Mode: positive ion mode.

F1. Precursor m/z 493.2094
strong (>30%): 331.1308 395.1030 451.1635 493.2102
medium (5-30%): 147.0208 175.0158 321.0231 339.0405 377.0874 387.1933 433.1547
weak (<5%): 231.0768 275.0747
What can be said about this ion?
Best ion formula, uncertain: C22H39O8P2+. This ion alone may not settle the call. tR 0.9 min.
Assigned peaks: m/z 147.0208 C5H8O3P+; m/z 175.0158 C6H8O4P+; m/z 231.0768 C10H16O4P+; m/z 339.0405 C11H17O8P2+; m/z 395.1030 C15H25O8P2+ (loss of C7H14); m/z 433.1547 C19H31O7P2+ (loss of C3H8O); m/z 451.1635 C19H33O8P2+ (loss of C3H6); m/z 493.2102 C22H39O8P2+ precursor

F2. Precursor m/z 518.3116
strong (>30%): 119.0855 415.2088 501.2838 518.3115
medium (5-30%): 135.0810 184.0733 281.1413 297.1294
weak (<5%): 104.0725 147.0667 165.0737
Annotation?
Low-mass fragments fit 135.0810 C9H11O+, 119.0855 C9H11+. No formula scored well. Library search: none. tR 0.9 min.

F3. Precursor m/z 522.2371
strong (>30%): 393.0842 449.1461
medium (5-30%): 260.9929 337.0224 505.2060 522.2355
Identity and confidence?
Ranked ion formulas (unconfirmed): C23H40NO10S+ 0.09. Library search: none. tR 0.9 min.

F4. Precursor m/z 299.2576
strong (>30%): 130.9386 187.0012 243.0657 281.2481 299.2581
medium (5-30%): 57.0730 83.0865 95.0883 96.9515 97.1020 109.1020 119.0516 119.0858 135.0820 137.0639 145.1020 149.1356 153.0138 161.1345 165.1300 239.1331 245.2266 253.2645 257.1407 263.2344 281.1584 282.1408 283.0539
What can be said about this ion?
Likely formula C18H34O3 ([M+H]+, ion C18H35O3+). Some main peaks are unassigned, so the spectrum may be mixed. tR 0.9 min.

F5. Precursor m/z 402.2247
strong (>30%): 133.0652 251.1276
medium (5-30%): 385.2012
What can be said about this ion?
Best ion formula, uncertain: C23H32NO5+. tR 0.9 min.
Assigned peaks: m/z 133.0652 C9H9O+; m/z 251.1276 C14H19O4+; m/z 385.2012 C23H29O5+ (loss of NH3)

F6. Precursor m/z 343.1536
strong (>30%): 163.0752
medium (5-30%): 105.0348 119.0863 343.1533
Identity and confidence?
Tentatively Di(propylene glycol) dibenzoate, CC(COCC(C)OC(=O)c1ccccc1)OC(=O)c1ccccc1 (C20H22O5, [M+H]+). Class: Benzene and substituted derivatives. tR 1.0 min.
Candidates for C20H22O5 [M+H]+, with the chance of each: Di(propylene glycol) dibenzoate, CC(COCC(C)OC(=O)c1ccccc1)OC(=O)c1ccccc1 0.68; 2-(2-benzoyloxypropoxy)propyl benzoate, CC(COC(=O)c1ccccc1)OCC(C)OC(=O)c1ccccc1 0.09; 3-(3-benzoyloxypropoxy)propyl benzoate, O=C(OCCCOCCCOC(=O)c1ccccc1)c1ccccc1 0.08; 2-(1-benzoyloxypropan-2-yloxy)propyl benzoate, CC(COC(=O)c1ccccc1)OC(C)COC(=O)c1ccccc1 0.08; none of these 0.07
Assigned peaks: m/z 119.0863 C9H11+; m/z 163.0752 C10H11O2+; m/z 343.1533 C20H23O5+ precursor

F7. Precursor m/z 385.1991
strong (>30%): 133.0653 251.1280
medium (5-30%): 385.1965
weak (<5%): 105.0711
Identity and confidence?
Likely formula C23H28O5 ([M+H]+, ion C23H29O5+). tR 1.0 min.
Assigned peaks: m/z 133.0653 C9H9O+; m/z 251.1280 C14H19O4+; m/z 385.1965 C23H29O5+ precursor

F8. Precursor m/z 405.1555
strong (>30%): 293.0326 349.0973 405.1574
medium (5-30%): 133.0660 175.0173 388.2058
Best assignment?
Neutral losses: C4H8 to 349.0973. Ranked ion formulas (unconfirmed): C19H25N4O4S+ 0.16. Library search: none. tR 1.0 min.

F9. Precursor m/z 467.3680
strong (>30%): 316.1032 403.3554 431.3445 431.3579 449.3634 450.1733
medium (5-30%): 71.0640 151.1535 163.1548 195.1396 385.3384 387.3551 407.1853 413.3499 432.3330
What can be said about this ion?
Best ion formula, uncertain: C28H51O5+. A better scan would help confirm this. tR 1.0 min.

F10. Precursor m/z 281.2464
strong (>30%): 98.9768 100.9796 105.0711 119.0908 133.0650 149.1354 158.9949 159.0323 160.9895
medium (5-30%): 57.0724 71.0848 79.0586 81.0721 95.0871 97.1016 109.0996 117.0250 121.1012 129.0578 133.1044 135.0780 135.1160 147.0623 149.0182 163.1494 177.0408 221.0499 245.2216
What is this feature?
Low-mass fragments fit 121.1012 C9H13+, 97.1016 C7H13+, 71.0848 C5H11+. No formula scored well. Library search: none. tR 1.0 min.

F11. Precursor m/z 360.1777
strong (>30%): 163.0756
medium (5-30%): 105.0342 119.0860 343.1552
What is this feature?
Tentatively Di(propylene glycol) dibenzoate, CC(COCC(C)OC(=O)c1ccccc1)OC(=O)c1ccccc1 or a related isomer (C20H22O5, [M+NH4]+). Class: Benzene and substituted derivatives. tR 1.0 min.
Candidates for C20H22O5 [M+NH4]+, with the chance of each: Di(propylene glycol) dibenzoate, CC(COCC(C)OC(=O)c1ccccc1)OC(=O)c1ccccc1 0.50; 2-(2-benzoyloxypropoxy)propyl benzoate, CC(COC(=O)c1ccccc1)OCC(C)OC(=O)c1ccccc1 0.20; 2-(1-benzoyloxypropan-2-yloxy)propyl benzoate, CC(COC(=O)c1ccccc1)OC(C)COC(=O)c1ccccc1 0.11; 3-(3-benzoyloxypropoxy)propyl benzoate, O=C(OCCCOCCCOC(=O)c1ccccc1)c1ccccc1 0.05; none of these 0.14
Assigned peaks: m/z 105.0342 C7H5O+; m/z 119.0860 C9H11+; m/z 163.0756 C10H11O2+; m/z 343.1552 C20H23O5+ (loss of NH3)

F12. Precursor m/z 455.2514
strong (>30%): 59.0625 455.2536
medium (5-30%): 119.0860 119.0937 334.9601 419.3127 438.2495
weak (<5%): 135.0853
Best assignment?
Best ion formula, uncertain: C26H35N2O5+. This ion alone may not settle the call. tR 1.0 min.

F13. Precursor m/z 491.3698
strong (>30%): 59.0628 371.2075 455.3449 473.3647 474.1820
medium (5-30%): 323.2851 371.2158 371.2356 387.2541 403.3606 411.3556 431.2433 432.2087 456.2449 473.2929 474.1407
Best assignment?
Best ion formula, uncertain: C30H51O5+. tR 1.0 min.

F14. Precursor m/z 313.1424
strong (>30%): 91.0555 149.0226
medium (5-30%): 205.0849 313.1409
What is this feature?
[M+H]+ of C19H20O4; probably Benzyl butyl phthalate, CCCCOC(=O)c1ccccc1C(=O)OCc1ccccc1 or a near isomer. Class: Benzene and substituted derivatives. tR 1.1 min.
Candidates for C19H20O4 [M+H]+, with the chance of each: Benzyl butyl phthalate, CCCCOC(=O)c1ccccc1C(=O)OCc1ccccc1 0.45; none of these 0.55
Assigned peaks: m/z 149.0226 C8H5O3+; m/z 205.0849 C12H13O3+; m/z 313.1409 C19H21O4+ precursor

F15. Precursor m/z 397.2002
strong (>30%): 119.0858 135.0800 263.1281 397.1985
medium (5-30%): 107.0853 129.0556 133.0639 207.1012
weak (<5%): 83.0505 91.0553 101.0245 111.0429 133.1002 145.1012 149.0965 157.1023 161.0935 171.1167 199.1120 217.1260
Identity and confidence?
Best ion formula, uncertain: C24H29O5+. tR 1.1 min.
Candidates for C24H30O6 [M+H-H2O]+, with the chance of each: Dimethyldibenzylidene sorbitol, Cc1ccc(C2OC3COC(c4ccc(C)c(C)c4)OC3C(C(O)CO)O2)cc1C 0.10; Cc1cc(C)cc(C2OC3COC(c4cc(C)cc(C)c4)OC3C(C(O)CO)O2)c1 0.03; none of these 0.87
Assigned peaks: m/z 91.0553 C7H7+; m/z 107.0853 C8H11+; m/z 111.0429 C6H7O2+; m/z 119.0858 C9H11+; m/z 129.0556 C6H9O3+; m/z 133.0639 C9H9O+; m/z 133.1002 C10H13+; m/z 135.0800 C9H11O+; m/z 145.1012 C11H13+; m/z 149.0965 C10H13O+; m/z 171.1167 C13H15+; m/z 199.1120 C14H15O+; m/z 207.1012 C12H15O3+; m/z 263.1281 C15H19O4+; m/z 397.1985 C24H29O5+ precursor

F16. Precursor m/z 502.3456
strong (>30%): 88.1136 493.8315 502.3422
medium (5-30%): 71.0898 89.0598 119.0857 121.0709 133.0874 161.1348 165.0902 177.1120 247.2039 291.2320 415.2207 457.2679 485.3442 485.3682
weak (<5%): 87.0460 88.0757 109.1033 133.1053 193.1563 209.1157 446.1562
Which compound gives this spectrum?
Low-mass fragments fit 119.0857 C9H11+, 89.0598 C4H9O2+, 88.0757 C4H10NO+. Commonly read as 89.0598 (polyethylene glycol unit), though other structures fit. No formula scored well. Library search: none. tR 1.1 min.

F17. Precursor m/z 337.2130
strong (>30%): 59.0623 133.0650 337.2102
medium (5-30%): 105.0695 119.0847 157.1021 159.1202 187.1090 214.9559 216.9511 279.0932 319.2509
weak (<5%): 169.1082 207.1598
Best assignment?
Low-mass fragments fit 157.1021 C12H13+, 105.0695 C8H9+. No formula scored well. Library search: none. tR 1.1 min.

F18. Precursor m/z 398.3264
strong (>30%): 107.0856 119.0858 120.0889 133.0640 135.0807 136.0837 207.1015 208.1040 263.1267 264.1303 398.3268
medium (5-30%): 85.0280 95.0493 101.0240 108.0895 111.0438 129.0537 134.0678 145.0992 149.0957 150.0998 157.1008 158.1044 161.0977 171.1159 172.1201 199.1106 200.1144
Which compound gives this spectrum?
Best ion formula, uncertain: C23H44NO4+. tR 1.1 min.

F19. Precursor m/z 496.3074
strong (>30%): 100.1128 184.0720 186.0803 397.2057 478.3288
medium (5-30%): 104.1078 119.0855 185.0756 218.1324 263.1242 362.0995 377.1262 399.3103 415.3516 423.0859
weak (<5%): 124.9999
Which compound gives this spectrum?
Low-mass fragments fit 119.0855 C9H11+, 104.1078 C5H14NO+, 100.1128 C6H14N+. Commonly read as 104.1078 (choline), though other structures fit. No formula scored well. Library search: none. tR 1.2 min.

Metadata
Organism: Homo sapiens
Sample metadata: material: plasma; clinical group: metabolic syndrome; time: visit 1
Title: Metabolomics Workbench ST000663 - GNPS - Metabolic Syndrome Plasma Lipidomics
Keywords: Metabolomics Workbench, ST000663, MS analysis
